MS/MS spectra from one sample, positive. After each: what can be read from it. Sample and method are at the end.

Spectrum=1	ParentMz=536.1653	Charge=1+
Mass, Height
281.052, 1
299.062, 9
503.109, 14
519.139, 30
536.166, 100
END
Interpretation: Reads as siloxane background ion. A better scan would help confirm this. Confidence 0.93. RT 21.7 min.

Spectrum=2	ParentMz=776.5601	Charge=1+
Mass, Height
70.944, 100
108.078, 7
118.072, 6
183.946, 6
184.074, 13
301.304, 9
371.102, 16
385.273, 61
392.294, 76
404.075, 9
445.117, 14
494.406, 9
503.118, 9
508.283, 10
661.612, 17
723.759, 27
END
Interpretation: Tentative composition C45H79NO7P+. RT 21.5 min.

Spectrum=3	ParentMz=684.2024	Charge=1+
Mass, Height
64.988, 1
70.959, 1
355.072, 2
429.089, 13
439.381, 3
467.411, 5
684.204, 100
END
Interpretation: Reads as siloxane background ion. A better scan would help confirm this. Confidence 0.93. RT 21.4 min.

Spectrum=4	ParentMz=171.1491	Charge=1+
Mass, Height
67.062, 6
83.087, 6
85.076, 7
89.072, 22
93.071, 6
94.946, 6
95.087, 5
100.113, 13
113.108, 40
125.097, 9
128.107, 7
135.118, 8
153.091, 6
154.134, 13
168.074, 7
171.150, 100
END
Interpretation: Ion C9H19N2O+, likely [M+H]+ of C9H18N2O; structure open. Confidence 0.81. RT 21.5 min.
Fragment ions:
171.150: C9H19N2O+ precursor
128.107: C7H14NO+ (C2H5N lost)
125.097: C8H13O+ (CH6N2 lost)
113.108: C6H13N2+ (C3H6O lost)
100.113: C6H14N+ (C3H5NO lost)
95.087: C7H11+ (C2H8N2O lost)
93.071: C7H9+ (C2H10N2O lost)
89.072: C3H9N2O+ (C6H10 lost)
85.076: C4H9N2+ (C5H10O lost)
83.087: C6H11+ (C3H8N2O lost)

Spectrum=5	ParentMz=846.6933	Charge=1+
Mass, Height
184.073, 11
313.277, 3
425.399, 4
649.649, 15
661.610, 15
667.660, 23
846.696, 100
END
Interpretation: Tentative composition C48H97NO8P+. Confidence 0.53. RT 21.6 min.
Fragment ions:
846.696: C48H97NO8P+ precursor
667.660: C43H87O4+ (C5H10NO4P lost)
661.610: C43H81O4+ (C5H16NO4P lost)
649.649: C43H85O3+ (C5H12NO5P lost)
425.399: C27H53O3+
184.073: C5H15NO4P+

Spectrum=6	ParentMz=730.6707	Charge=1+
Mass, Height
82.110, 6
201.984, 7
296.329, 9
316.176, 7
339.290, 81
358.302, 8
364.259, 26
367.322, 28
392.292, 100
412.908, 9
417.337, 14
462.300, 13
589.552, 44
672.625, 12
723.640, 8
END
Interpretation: Formula candidates: C47H88NO4+ (70% of fragment height). Assuming C47H88NO4+: peaks explained: 672.625 C44H82NO3+, 589.552 C39H73O3+, 417.337 C27H45O3+, 367.322 C23H43O3+, 339.290 C21H39O3+, 296.329 C20H42N+. RT 21.2 min.

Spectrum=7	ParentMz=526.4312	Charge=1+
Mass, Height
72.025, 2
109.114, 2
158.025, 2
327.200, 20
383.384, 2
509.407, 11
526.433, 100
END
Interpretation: Ion C27H60NO8+, likely [M+NH4]+ of C27H56O8; structure open. Class: Organooxygen compounds. A better scan would help confirm this. Confidence 0.85. RT 21.3 min.
Fragment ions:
526.433: C27H60NO8+ precursor
509.407: C27H57O8+ (NH3 lost)
327.200: C14H31O8+ (C13H29N lost)

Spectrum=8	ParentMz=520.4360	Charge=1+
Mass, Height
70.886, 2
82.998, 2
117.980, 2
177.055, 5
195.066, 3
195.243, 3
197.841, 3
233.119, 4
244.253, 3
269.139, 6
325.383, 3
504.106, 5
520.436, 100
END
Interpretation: The ion is C32H58NO4+. A better scan would help confirm this. RT 21.6 min.

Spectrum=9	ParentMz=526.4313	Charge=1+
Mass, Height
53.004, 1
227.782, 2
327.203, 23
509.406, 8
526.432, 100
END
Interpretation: Ion C27H60NO8+, likely [M+NH4]+ of C27H56O8; structure open. A better scan would help confirm this. Confidence 0.86. RT 21.5 min.
Fragment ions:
526.432: C27H60NO8+ precursor
509.406: C27H57O8+ (NH3 lost)
327.203: C14H31O8+ (C13H29N lost)

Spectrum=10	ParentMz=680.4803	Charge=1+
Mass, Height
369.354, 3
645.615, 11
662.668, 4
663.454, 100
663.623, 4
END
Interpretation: [M+NH4]+ of C42H63O4P; best candidate, uncertain: Tris(2,4-di-tert-butylphenyl)phosphate, CC(C)(C)c1ccc(OP(=O)(Oc2ccc(C(C)(C)C)cc2C(C)(C)C)Oc2ccc(C(C)(C)C)cc2C(C)(C)C)c(C(C)(C)C)c1. A better scan would help confirm this. Confidence 0.66. RT 21.6 min.
Fragment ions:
663.454: C42H64O4P+ (NH3 lost)
Ranked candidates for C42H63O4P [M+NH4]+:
Tris(2,4-di-tert-butylphenyl)phosphate, CC(C)(C)c1ccc(OP(=O)(Oc2ccc(C(C)(C)C)cc2C(C)(C)C)Oc2ccc(C(C)(C)C)cc2C(C)(C)C)c(C(C)(C)C)c1 0.66
not listed 0.34

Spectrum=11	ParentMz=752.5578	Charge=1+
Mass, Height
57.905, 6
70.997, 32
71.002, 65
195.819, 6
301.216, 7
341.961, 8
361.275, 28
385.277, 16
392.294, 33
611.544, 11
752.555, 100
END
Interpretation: Probably PE O-38:5, C43H78NO7P, as [M+H]+. Confidence 0.82. RT 21.3 min.
Fragment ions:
752.555: C43H79NO7P+ precursor
611.544: C41H71O3+ (C2H8NO4P lost)
361.275: C23H37O3+
301.216: C20H29O2+

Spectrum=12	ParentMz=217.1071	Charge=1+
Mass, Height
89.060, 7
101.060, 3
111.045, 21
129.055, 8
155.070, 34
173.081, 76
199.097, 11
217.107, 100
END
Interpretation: [M+H]+ of C10H16O5; best candidate, uncertain: Lactone G (AA-DEG), O=C1CCCCC(=O)OCCOCCO1. A better scan would help confirm this. Confidence 0.58. RT 21.3 min.
Fragment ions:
217.107: C10H17O5+ precursor
199.097: C10H15O4+ (H2O lost)
173.081: C8H13O4+ (C2H4O lost)
155.070: C8H11O3+ (C2H6O2 lost)
129.055: C6H9O3+ (C4H8O2 lost)
111.045: C6H7O2+ (C4H10O3 lost)
101.060: C5H9O2+ (C5H8O3 lost)
89.060: C4H9O2+ (C6H8O3 lost)
Ranked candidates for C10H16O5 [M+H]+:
Lactone G (AA-DEG), O=C1CCCCC(=O)OCCOCCO1 0.58
not listed 0.42

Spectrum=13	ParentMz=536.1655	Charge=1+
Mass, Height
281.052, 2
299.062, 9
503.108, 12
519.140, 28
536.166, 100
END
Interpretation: Reads as siloxane background ion. A better scan would help confirm this. Confidence 0.93. RT 21.3 min.

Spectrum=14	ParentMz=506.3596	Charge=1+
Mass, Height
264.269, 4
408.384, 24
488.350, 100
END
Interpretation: Ion C26H53NO6P+, likely [M+H]+ of C26H52NO6P; structure open. Confidence 0.84. RT 21.4 min.
Fragment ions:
488.350: C26H51NO5P+ (H2O lost)
408.384: C26H50NO2+ (H3PO4 lost)
264.269: C18H34N+

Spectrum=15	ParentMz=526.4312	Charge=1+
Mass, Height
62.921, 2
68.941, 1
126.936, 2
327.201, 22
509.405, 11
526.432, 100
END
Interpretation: Ion C27H60NO8+, likely [M+NH4]+ of C27H56O8; structure open. A better scan would help confirm this. Confidence 0.84. RT 21.2 min.
Fragment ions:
526.432: C27H60NO8+ precursor
509.405: C27H57O8+ (NH3 lost)
327.201: C14H31O8+ (C13H29N lost)

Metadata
Organism or sample type: Mus musculus
Instrument: Q Exactive
Preparation in this study: Mouse whole brain chloroform lipid extract diluted 3x; reverse phase LC, Q Exactive, positive electrospray, MS/MS with inclusion list at several collision energies.
Material: whole brain
Genotype: wild type
Extract: chloroform lipid extract, 3x diluted
Project: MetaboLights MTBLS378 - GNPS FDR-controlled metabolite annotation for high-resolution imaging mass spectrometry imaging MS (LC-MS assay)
